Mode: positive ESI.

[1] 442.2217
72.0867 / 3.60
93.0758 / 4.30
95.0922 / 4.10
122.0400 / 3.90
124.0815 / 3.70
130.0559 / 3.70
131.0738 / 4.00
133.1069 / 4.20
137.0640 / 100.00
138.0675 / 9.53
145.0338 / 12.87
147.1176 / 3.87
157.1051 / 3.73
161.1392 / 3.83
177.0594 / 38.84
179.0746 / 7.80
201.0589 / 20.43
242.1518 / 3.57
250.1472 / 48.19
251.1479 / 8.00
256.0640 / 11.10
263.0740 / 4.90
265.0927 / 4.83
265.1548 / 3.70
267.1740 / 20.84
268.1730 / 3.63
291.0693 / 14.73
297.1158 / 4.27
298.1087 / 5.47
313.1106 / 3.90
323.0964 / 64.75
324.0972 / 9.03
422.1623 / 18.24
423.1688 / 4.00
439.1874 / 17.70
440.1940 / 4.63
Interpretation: Ranked ion formulas (unconfirmed): C26H30F2NO3+ 0.08. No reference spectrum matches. RT = 4.6 min

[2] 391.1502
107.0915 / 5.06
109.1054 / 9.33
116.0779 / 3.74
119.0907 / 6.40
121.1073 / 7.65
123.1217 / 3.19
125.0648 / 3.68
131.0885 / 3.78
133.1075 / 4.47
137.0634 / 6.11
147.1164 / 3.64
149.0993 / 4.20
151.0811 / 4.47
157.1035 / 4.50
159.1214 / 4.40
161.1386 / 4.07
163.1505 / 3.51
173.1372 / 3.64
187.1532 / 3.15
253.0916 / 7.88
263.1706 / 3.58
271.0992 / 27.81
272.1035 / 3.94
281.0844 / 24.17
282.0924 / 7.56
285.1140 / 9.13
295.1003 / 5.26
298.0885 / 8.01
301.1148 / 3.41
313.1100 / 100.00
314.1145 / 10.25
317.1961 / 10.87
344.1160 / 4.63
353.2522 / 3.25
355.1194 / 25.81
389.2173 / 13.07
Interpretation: Reads as metal adduct ion. RT = 4.2 min

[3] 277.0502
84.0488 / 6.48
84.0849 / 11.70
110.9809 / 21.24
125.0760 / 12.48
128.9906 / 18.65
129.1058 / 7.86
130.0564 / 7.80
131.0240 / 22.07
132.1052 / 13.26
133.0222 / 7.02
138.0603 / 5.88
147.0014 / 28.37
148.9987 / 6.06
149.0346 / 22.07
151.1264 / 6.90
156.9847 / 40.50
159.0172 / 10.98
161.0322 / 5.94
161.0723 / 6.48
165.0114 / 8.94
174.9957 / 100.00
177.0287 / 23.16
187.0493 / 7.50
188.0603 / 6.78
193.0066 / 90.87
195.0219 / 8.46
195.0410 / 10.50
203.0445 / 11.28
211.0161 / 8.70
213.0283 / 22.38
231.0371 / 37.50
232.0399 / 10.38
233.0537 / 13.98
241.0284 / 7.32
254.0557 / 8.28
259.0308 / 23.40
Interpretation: Ranked ion formulas (unconfirmed): C9H13N2O6S+ 0.12. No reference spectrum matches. RT = 0.5 min

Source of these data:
Organism: Mus musculus
Instrument: impact
Run details: treatment: Trypanosoma cruzi infection (CL+Luc); extract: 50% methanol; time: day 64 post-infection; health: Chagas disease (infected); method: LC-MS C18 positive ESI, maXis Impact; infection phase: post; material: feces; latitude and longitude as deposited: 32.84 N, 117.26 W
Tags: Chagas, fecal, Trypanosoma cruzi
Accession: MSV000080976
